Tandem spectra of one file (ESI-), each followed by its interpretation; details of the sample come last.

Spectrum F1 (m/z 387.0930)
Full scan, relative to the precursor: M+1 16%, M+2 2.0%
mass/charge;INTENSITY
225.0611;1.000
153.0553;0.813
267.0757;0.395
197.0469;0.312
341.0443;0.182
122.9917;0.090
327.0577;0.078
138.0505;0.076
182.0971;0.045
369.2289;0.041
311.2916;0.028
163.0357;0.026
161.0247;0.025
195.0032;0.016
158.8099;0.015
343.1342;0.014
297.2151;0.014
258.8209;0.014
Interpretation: Best ion formula, uncertain: C16H19O11-. (p = 0.68). tR 1471 s. CE 35.
Peak formulas, by exact mass: 225.0611 C7H13O8-; 153.0553 C8H9O3-

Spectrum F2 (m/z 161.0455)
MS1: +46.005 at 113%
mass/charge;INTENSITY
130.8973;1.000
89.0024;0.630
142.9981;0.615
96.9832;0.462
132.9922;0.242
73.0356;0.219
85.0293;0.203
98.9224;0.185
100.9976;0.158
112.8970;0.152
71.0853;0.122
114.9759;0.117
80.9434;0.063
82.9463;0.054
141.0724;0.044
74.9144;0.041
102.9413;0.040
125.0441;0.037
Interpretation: Best ion formula, uncertain: C6H9O5-. Some main peaks are unassigned, so the spectrum may be mixed. tR 1466 s. CE 35.

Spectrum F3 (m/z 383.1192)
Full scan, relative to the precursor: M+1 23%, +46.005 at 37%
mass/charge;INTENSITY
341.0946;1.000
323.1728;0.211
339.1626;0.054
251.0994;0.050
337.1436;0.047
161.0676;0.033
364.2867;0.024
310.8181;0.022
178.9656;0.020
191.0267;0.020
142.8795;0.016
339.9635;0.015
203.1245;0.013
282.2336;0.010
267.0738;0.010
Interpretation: Best ion formula, uncertain: C14H23O12-. Another ion of the same compound would help confirm this. Some main peaks are unassigned, so the spectrum may be mixed. tR 1382 s. CE 35.

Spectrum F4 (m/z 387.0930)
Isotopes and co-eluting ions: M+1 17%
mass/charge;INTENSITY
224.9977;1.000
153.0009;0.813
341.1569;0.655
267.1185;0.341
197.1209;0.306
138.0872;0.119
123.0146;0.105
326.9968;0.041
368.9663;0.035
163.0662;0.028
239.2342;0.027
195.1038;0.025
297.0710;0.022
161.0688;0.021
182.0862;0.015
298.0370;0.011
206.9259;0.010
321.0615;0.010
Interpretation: Best ion formula, uncertain: C16H19O11-. This scan alone may not settle the call. Some main peaks are unassigned, so the spectrum may be mixed. tR 1398 s. CE 35.

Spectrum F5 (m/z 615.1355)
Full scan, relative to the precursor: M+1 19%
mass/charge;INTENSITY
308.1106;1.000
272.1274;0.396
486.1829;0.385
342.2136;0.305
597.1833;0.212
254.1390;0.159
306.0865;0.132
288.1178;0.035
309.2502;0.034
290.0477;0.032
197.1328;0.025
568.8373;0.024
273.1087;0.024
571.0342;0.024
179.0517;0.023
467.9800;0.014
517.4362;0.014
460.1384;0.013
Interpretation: Best ion formula, uncertain: C20H30N4O16P-. The selected precursor is its M+2 isotope peak. (p = 0.61). tR 1399 s. CE 35.

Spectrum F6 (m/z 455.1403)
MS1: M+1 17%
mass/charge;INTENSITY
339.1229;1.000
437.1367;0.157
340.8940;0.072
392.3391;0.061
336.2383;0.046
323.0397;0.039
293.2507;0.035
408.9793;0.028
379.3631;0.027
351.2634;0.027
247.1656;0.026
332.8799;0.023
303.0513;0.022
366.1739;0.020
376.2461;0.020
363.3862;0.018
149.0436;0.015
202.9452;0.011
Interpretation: Tentative formulas, best first: C20H28N2O6PS- (42% of fragment height). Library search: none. tR 1572 s. CE 35.

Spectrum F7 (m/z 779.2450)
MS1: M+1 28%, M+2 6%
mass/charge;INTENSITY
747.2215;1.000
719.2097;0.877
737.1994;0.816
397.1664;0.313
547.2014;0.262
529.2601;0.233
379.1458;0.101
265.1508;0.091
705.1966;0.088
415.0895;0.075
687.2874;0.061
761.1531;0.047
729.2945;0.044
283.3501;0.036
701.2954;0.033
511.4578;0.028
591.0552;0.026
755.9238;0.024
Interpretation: Precursor loses CH4O to 747.2215, C3H6 to 737.1994. No confident formula. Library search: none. tR 1558 s. CE 35.

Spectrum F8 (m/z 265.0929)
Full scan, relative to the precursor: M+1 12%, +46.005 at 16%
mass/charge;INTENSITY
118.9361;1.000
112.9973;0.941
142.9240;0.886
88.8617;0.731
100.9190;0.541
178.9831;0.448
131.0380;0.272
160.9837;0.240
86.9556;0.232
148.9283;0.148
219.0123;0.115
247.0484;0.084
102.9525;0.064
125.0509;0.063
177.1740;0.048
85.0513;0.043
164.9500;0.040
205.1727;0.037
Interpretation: Best ion formula, uncertain: C10H17O8-. Some main peaks are unassigned, so the spectrum may be mixed. tR 1489 s. CE 35.

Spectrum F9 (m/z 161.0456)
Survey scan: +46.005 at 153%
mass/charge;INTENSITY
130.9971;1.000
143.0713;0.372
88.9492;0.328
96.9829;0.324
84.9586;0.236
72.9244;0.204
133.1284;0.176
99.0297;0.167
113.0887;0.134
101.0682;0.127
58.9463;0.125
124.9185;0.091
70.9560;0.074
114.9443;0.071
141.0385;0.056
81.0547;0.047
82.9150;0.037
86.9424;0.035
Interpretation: Best ion formula, uncertain: C6H9O5-. This scan alone may not settle the call. Some main peaks are unassigned, so the spectrum may be mixed. tR 1430 s. CE 35.

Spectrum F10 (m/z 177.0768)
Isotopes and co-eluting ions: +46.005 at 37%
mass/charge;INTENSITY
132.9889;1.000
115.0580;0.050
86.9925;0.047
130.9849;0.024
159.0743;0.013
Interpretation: Best ion formula, uncertain: C7H13O5-. Some main peaks are unassigned, so the spectrum may be mixed. tR 1493 s. CE 35.

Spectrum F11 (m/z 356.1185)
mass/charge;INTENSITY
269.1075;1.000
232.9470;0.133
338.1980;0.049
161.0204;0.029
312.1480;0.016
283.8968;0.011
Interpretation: No confident formula. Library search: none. tR 1490 s. CE 35.

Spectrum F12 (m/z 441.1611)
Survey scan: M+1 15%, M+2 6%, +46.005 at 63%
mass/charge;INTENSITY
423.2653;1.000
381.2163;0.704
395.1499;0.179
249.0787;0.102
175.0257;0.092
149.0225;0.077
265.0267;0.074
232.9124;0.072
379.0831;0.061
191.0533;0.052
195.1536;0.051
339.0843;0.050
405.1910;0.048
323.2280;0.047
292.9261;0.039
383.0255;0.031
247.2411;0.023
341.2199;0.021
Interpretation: Best ion formula, uncertain: C17H29O13-. Some main peaks are unassigned, so the spectrum may be mixed. tR 1602 s. CE 35.

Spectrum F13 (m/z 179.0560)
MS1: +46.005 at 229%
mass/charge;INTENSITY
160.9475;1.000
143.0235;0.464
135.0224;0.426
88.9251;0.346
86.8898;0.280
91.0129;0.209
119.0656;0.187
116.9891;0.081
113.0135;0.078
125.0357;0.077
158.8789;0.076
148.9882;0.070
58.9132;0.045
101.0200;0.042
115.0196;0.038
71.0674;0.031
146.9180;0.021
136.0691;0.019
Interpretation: Best ion formula, uncertain: C6H11O6-. Another ion of the same compound would help confirm this. Some main peaks are unassigned, so the spectrum may be mixed. tR 1496 s. CE 35.

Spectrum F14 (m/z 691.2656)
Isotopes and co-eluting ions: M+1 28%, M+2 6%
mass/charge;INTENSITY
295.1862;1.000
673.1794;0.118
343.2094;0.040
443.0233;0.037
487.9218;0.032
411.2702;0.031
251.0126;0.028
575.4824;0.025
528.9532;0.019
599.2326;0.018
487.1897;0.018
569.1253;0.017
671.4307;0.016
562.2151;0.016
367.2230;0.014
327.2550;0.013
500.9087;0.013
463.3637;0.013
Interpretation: Tentative formulas, best first: C40H39N2O9- (54% of fragment height). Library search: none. tR 1657 s. CE 35.

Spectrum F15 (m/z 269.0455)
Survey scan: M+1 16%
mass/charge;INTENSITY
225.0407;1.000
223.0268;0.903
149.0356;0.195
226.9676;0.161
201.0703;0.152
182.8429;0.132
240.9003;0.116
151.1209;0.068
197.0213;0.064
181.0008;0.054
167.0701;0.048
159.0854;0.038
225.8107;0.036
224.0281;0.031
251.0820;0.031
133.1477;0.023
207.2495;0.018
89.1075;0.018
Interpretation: Best ion formula, uncertain: C15H9O5-. Some main peaks are unassigned, so the spectrum may be mixed. tR 1371 s. CE 35.

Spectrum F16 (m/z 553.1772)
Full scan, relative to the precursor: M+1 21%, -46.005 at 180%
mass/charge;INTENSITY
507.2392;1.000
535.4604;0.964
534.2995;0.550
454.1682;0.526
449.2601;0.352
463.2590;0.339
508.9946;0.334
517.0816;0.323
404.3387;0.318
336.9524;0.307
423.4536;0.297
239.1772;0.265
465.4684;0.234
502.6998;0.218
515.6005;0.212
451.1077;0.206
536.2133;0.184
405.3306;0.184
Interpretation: Best ion formula, uncertain: C22H33O16-. Some main peaks are unassigned, so the spectrum may be mixed. tR 1678 s. CE 35.

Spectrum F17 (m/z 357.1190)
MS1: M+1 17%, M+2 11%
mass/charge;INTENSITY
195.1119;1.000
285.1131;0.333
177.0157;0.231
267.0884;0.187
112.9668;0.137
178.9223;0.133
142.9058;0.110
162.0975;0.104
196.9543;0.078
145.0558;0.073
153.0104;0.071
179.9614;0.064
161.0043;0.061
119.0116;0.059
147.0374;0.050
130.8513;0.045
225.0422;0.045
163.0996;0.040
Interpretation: Best ion formula, uncertain: C16H21O9-. Another ion of the same compound would help confirm this. Some main peaks are unassigned, so the spectrum may be mixed. tR 1640 s. CE 35.

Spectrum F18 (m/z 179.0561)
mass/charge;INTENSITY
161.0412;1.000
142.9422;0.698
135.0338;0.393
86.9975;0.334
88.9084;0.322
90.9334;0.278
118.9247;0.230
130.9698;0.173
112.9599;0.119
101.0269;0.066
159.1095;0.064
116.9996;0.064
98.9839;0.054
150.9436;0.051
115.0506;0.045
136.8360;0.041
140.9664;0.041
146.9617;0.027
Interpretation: Ion C6H11O6-, likely [M-H]- of C6H12O6; structure open. Some main peaks are unassigned, so the spectrum may be mixed. The spectrum may be mixed. tR 1422 s. CE 35.

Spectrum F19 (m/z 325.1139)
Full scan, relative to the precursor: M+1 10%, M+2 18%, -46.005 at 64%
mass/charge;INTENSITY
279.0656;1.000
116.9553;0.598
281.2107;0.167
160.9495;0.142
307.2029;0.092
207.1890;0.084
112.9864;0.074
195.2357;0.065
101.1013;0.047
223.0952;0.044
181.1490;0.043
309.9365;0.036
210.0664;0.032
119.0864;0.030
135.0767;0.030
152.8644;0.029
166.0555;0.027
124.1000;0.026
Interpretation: Best ion formula, uncertain: C12H21O10-. This scan alone may not settle the call. Some main peaks are unassigned, so the spectrum may be mixed. tR 1658 s. CE 35.

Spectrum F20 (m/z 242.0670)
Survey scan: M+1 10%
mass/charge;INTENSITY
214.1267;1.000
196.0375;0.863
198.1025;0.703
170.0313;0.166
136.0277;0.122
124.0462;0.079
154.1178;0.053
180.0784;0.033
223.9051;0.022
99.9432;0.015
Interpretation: Best ion formula, uncertain: C10H12NO6-. Some main peaks are unassigned, so the spectrum may be mixed. tR 1526 s. CE 35.

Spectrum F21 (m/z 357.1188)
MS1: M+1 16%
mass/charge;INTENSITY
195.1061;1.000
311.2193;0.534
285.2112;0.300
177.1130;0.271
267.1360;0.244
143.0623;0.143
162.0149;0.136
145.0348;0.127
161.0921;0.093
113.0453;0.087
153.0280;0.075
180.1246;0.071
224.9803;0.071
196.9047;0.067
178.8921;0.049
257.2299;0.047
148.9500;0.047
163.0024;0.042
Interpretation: Best ion formula, uncertain: C16H21O9-. Some main peaks are unassigned, so the spectrum may be mixed. tR 1585 s. CE 35.

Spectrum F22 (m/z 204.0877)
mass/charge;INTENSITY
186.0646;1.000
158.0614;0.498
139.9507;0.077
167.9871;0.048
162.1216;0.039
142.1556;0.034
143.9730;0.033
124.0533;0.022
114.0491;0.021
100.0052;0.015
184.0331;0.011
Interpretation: Best ion formula, uncertain: C8H14NO5-. This scan alone may not settle the call. Some main peaks are unassigned, so the spectrum may be mixed. tR 1340 s. CE 35.

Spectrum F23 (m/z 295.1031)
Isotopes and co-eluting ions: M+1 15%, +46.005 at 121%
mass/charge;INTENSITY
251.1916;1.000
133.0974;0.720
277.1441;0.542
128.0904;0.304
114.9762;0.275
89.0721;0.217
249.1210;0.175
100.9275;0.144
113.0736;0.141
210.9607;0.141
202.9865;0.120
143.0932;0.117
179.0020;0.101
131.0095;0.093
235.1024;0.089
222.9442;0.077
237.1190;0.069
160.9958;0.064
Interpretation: No confident formula. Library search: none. tR 1381 s. CE 35.

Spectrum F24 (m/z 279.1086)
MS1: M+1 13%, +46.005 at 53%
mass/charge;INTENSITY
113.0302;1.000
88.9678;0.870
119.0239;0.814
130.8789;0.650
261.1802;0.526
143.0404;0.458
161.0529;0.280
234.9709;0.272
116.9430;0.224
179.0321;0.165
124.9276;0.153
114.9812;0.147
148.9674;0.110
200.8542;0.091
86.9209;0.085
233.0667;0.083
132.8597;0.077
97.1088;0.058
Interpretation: Best ion formula, uncertain: C11H19O8-. Another ion of the same compound would help confirm this. Some main peaks are unassigned, so the spectrum may be mixed. tR 1666 s. CE 35.

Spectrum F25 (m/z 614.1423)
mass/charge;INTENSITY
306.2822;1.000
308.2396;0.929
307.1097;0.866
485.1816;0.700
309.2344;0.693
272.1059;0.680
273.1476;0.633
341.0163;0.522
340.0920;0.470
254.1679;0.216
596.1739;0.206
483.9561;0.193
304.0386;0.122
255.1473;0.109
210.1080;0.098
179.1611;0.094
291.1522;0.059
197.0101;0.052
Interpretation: Best ion formula, uncertain: C20H30N4O16P-. The selected precursor is its M+1 isotope peak. tR 1412 s. CE 35.

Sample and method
Listed for the study as a whole: Petroselinum crispum, blank sample
Instrument: LTQ-FT (Thermo Fisher Scientific)
Run details: cultivar: Paramount; organism: Petroselinum crispum; tissue: shoot; treatment: greenhouse grown, 34S labeled
Study: LC-MS analysis of parsley
